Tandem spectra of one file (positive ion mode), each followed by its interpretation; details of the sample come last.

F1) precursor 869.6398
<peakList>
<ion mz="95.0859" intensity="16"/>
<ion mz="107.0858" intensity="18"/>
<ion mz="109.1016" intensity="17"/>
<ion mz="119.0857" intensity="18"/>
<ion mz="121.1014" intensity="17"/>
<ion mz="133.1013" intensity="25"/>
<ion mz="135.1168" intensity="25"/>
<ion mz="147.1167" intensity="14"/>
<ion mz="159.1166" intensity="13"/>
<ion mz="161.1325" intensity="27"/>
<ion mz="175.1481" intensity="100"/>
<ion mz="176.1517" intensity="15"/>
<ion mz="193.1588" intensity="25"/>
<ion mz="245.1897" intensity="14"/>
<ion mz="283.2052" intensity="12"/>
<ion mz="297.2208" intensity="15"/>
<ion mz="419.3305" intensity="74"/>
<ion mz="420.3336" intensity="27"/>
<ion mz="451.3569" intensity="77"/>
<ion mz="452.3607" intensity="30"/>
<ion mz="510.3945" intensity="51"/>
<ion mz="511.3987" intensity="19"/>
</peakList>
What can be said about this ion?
Small ions: 119.0857 C9H11+, 109.1016 C8H13+, 107.0858 C8H11+, 95.0859 C7H11+. No formula scored well. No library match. It comes off at 8.1 min.

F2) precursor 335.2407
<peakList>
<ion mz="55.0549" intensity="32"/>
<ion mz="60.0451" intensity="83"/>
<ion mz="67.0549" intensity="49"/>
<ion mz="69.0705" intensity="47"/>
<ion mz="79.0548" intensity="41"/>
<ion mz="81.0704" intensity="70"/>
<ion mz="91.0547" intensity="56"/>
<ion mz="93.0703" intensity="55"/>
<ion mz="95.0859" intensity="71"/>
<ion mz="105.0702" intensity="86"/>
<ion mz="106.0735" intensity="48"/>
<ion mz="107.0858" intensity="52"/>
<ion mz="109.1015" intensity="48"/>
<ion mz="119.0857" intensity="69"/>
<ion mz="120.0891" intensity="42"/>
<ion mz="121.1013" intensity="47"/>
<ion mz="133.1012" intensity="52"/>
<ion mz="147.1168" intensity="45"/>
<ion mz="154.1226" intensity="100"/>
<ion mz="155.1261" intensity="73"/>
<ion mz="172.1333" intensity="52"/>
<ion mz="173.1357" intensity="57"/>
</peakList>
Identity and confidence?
Ion formula C20H32NO3+; adduct and structure open. What was isolated is the M+1 isotope of that ion. It comes off at 8.1 min.

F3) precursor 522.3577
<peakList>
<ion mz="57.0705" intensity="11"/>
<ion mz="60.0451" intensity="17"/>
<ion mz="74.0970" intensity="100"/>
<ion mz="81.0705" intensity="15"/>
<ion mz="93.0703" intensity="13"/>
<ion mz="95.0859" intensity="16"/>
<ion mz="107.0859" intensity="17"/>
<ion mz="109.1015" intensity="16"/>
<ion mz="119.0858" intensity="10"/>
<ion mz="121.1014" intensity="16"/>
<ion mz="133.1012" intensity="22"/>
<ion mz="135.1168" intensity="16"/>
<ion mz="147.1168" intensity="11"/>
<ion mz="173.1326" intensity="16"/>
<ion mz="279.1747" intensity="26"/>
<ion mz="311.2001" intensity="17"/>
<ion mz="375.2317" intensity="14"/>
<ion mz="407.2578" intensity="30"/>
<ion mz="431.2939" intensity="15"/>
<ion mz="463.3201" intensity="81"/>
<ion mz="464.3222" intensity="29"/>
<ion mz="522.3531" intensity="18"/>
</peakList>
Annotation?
Small ions: 119.0858 C9H11+, 109.1015 C8H13+, 107.0859 C8H11+, 95.0859 C7H11+, 93.0703 C7H9+. No formula scored well. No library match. It comes off at 8.1 min.

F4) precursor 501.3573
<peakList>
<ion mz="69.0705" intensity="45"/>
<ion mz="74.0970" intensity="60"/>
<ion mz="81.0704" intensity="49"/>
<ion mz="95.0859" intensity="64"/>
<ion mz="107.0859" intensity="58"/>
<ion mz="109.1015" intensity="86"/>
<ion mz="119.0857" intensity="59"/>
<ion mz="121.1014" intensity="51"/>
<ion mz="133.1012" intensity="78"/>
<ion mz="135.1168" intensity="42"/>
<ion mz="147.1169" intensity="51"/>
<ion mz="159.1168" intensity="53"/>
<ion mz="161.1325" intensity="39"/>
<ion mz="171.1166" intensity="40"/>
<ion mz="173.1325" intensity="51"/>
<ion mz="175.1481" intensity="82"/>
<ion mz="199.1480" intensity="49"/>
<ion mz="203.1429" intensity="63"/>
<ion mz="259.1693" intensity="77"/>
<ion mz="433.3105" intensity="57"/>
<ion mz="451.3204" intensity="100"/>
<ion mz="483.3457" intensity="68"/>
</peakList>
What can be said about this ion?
C31H49O5+; most likely C31H48O5 as [M+H]+. No structure assigned. Likely class: Prenol lipids. It comes off at 8.1 min.
Peak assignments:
69.0705: C5H9+
81.0704: C6H9+
95.0859: C7H11+
107.0859: C8H11+
109.1015: C8H13+
119.0857: C9H11+
175.1481: C13H19+
199.1480: C15H19+
203.1429: C14H19O+
259.1693: C17H23O2+
433.3105: C30H41O2+ loss of CH8O3
451.3204: C30H43O3+ loss of CH6O2

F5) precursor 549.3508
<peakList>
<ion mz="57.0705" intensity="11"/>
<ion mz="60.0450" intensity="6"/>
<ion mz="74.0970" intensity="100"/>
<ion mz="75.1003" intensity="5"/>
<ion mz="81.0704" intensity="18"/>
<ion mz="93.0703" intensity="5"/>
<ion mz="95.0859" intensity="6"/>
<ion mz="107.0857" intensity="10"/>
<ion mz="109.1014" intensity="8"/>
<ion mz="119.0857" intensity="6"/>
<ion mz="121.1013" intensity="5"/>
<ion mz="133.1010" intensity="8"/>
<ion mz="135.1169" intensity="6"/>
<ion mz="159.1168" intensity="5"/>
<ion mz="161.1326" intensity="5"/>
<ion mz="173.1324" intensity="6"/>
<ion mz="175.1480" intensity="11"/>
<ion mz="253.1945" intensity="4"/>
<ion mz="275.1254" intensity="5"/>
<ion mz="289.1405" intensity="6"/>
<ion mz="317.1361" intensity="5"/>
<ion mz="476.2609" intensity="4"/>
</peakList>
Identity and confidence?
Small ions: 119.0857 C9H11+, 109.1014 C8H13+, 107.0857 C8H11+, 95.0859 C7H11+, 93.0703 C7H9+, 81.0704 C6H9+, 74.0970 C4H12N+. No formula scored well. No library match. It comes off at 8.2 min.

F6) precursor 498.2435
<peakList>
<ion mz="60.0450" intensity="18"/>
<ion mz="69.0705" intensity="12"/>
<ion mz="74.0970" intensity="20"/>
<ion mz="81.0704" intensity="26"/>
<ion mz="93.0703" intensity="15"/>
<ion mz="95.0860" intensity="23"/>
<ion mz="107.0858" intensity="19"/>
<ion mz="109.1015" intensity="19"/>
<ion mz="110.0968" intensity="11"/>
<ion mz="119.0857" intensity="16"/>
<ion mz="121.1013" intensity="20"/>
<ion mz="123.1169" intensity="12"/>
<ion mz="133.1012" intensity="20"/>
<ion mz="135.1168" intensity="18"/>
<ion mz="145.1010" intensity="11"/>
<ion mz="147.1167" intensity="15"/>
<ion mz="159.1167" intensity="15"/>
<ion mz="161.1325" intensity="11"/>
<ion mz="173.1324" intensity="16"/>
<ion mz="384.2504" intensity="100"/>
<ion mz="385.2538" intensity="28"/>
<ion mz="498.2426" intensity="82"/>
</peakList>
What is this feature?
Small ions: 119.0857 C9H11+, 110.0968 C7H12N+, 109.1015 C8H13+, 107.0858 C8H11+, 95.0860 C7H11+, 93.0703 C7H9+, 81.0704 C6H9+. No formula scored well. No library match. It comes off at 8.3 min.

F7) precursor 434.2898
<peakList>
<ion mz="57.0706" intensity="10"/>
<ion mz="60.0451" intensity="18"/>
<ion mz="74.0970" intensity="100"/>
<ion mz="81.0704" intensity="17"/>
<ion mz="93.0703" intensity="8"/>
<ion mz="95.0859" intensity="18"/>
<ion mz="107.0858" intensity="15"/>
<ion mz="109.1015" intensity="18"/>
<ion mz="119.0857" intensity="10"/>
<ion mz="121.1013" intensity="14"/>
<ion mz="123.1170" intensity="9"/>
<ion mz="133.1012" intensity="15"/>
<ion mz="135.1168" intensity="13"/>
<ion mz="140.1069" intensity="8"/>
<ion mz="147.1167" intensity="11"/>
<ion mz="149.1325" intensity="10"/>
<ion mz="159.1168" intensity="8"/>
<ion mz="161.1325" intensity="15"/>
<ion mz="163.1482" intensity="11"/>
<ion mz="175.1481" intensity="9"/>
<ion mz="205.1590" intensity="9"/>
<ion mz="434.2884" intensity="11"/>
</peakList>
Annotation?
Tentative composition C25H40NO5+. It comes off at 8.3 min.
Peak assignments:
57.0706: C4H9+
60.0451: C2H6NO+
74.0970: C4H12N+
81.0704: C6H9+
93.0703: C7H9+
95.0859: C7H11+
107.0858: C8H11+
109.1015: C8H13+
119.0857: C9H11+
140.1069: C8H14NO+
163.1482: C12H19+
175.1481: C13H19+
205.1590: C14H21O+
434.2884: precursor

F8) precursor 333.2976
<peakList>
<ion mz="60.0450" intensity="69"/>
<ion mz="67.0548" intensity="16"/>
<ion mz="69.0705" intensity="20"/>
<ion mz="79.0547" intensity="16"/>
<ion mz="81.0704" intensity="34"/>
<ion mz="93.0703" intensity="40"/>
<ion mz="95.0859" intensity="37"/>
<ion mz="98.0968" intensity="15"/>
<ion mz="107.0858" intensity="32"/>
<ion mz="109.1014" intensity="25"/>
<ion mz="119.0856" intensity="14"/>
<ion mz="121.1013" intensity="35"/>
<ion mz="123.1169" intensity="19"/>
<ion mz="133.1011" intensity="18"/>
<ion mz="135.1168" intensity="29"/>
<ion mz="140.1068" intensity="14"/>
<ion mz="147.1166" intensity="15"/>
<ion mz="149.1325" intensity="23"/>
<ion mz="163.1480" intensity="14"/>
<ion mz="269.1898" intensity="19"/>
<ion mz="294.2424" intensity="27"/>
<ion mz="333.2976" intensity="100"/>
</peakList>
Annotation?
Small ions: 119.0856 C9H11+, 109.1014 C8H13+, 107.0858 C8H11+, 98.0968 C6H12N+, 95.0859 C7H11+, 93.0703 C7H9+, 81.0704 C6H9+, 79.0547 C6H7+. No formula scored well. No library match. It comes off at 8.3 min.

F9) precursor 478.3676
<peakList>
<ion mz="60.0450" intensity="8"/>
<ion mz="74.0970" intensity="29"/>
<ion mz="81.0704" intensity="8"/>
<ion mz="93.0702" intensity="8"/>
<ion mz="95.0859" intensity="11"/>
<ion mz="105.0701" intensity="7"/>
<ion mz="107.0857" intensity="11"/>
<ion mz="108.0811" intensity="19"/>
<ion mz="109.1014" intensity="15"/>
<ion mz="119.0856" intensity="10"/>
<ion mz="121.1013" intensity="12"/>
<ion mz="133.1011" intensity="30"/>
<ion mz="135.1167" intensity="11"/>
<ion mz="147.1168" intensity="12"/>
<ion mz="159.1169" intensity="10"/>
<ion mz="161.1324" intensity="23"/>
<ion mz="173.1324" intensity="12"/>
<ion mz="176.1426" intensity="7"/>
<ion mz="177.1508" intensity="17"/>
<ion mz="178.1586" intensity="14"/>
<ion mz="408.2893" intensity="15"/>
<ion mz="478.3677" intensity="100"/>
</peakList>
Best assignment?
Ranked ion formulas (unconfirmed): C32H48NO2+ (85% of fragment height). If C32H48NO2+: peaks explained: 408.2893 C27H38NO2+, 178.1586 C12H20N+, 176.1426 C12H18N+, 119.0856 C9H11+, 109.1014 C8H13+, 108.0811 C7H10N+, 107.0857 C8H11+, 105.0701 C8H9+, 95.0859 C7H11+, 93.0702 C7H9+, 81.0704 C6H9+, 74.0970 C4H12N+, 60.0450 C2H6NO+. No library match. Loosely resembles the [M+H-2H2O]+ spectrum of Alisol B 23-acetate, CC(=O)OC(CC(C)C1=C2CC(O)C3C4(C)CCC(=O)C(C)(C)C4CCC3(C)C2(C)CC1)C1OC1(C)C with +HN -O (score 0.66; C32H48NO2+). It comes off at 8.3 min.

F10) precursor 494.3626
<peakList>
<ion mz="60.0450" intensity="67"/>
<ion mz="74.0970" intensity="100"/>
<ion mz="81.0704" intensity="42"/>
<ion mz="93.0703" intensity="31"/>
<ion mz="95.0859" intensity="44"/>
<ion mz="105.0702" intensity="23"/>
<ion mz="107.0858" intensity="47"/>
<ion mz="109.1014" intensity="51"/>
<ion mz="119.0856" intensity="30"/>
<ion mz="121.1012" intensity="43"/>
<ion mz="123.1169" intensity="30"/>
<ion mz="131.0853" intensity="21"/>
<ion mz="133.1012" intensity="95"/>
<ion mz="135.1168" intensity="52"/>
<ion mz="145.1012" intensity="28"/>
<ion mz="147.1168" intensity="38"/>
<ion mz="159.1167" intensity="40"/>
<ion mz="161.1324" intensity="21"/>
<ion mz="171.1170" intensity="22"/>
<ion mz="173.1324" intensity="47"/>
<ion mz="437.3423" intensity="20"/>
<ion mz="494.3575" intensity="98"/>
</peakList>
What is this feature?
Small ions: 119.0856 C9H11+, 109.1014 C8H13+, 107.0858 C8H11+, 105.0702 C8H9+, 95.0859 C7H11+, 93.0703 C7H9+, 81.0704 C6H9+, 74.0970 C4H12N+. No formula scored well. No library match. It comes off at 8.3 min.

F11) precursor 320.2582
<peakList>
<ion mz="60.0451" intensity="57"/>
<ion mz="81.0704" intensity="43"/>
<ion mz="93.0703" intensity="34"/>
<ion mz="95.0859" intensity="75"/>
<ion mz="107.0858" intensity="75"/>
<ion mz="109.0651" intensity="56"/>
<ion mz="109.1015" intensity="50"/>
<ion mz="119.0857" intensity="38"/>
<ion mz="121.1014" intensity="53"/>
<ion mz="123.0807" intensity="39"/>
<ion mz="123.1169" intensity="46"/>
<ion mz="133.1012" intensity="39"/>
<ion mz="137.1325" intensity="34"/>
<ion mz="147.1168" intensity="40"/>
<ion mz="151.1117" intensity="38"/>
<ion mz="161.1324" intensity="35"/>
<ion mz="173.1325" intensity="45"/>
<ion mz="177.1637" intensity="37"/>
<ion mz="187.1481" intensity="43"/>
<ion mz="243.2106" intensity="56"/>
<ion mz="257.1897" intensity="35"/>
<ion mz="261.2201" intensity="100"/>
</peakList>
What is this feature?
Ion formula C20H34NO2+; adduct and structure open. It comes off at 8.4 min.
Peak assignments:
60.0451: C2H6NO+
81.0704: C6H9+
93.0703: C7H9+
95.0859: C7H11+
107.0858: C8H11+
109.0651: C7H9O+
109.1015: C8H13+
119.0857: C9H11+
123.0807: C8H11O+
137.1325: C10H17+
151.1117: C10H15O+
177.1637: C13H21+
187.1481: C14H19+
243.2106: C18H27+ loss of C2H7NO2
257.1897: C18H25O+ loss of C2H9NO

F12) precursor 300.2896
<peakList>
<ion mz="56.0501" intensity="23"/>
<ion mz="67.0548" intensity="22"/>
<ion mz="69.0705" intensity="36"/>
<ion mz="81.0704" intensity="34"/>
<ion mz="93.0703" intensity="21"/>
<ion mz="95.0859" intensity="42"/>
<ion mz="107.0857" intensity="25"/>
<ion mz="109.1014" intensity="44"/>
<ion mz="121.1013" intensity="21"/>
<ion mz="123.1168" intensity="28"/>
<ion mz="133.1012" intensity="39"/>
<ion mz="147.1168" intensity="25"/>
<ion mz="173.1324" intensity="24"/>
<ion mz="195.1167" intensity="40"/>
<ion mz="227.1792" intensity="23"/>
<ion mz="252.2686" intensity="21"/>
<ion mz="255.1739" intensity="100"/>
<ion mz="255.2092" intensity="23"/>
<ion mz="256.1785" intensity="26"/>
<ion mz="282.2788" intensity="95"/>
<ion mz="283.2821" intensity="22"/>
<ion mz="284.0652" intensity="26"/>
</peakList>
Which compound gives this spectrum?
Ion formula C18H38NO2+; adduct and structure open. It comes off at 8.4 min.
Peak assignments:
56.0501: C3H6N+
67.0548: C5H7+
69.0705: C5H9+
81.0704: C6H9+
93.0703: C7H9+
95.0859: C7H11+
107.0857: C8H11+
109.1014: C8H13+
252.2686: C17H34N+ loss of CH4O2
282.2788: C18H36NO+ loss of H2O

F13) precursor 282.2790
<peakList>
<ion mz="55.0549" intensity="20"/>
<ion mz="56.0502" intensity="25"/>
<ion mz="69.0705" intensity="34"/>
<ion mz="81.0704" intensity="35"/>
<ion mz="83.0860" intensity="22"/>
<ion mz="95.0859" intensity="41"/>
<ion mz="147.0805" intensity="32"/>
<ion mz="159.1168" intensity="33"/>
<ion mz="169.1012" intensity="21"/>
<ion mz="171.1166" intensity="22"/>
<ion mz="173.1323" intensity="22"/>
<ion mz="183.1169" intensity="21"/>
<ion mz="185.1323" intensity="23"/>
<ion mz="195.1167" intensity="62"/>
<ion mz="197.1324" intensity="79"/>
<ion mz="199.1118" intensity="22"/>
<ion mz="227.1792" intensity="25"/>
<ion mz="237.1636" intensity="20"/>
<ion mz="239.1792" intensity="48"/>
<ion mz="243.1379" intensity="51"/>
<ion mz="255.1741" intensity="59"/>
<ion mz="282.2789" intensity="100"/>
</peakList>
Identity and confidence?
Tentative composition C18H36NO+. Some main peaks are unassigned, so the spectrum may be mixed. It comes off at 8.4 min.

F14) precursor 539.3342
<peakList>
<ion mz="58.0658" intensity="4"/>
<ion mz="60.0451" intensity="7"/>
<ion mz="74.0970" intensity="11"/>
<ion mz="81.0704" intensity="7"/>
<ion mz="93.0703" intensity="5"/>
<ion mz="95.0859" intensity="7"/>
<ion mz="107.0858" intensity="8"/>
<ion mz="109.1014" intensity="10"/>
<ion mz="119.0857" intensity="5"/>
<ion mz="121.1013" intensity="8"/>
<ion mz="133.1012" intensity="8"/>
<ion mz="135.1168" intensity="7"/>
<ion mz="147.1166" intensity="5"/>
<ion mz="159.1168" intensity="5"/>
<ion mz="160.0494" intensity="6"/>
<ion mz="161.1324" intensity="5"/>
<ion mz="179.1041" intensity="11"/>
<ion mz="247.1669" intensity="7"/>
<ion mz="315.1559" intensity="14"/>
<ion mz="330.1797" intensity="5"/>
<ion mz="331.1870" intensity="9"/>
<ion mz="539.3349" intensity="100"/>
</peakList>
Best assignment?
Small ions: 119.0857 C9H11+, 109.1014 C8H13+, 107.0858 C8H11+, 95.0859 C7H11+, 93.0703 C7H9+, 81.0704 C6H9+. No formula scored well. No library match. It comes off at 8.5 min.

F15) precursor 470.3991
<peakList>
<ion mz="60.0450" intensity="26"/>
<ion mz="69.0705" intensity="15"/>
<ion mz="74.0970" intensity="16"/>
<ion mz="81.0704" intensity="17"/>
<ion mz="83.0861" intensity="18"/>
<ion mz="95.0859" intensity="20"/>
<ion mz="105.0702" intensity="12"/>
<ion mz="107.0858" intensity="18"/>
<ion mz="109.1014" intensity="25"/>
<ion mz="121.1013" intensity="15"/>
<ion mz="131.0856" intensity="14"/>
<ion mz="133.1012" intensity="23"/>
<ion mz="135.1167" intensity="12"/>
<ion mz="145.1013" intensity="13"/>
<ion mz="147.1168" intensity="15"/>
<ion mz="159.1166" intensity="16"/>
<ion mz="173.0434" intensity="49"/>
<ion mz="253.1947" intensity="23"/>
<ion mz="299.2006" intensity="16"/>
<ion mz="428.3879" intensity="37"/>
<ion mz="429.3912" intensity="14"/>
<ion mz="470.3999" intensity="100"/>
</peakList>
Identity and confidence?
Tentative composition C31H52NO2+. It comes off at 8.5 min.
Peak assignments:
60.0450: C2H6NO+
69.0705: C5H9+
74.0970: C4H12N+
81.0704: C6H9+
83.0861: C6H11+
95.0859: C7H11+
105.0702: C8H9+
107.0858: C8H11+
109.1014: C8H13+
253.1947: C19H25+
299.2006: C20H27O2+
428.3879: C29H50NO+ loss of C2H2O
470.3999: precursor

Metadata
Source given for the study: environmental samples
MS platform: Q Exactive HF
Study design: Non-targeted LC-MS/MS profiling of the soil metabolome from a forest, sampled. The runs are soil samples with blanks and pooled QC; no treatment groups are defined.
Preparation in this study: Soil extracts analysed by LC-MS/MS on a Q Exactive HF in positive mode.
Setting: forest
Method: positive mode LC-MS/MS, Q Exactive HF
Material: forest soil
Data set: Tuebingen Forest Soil Meta-Metabolome
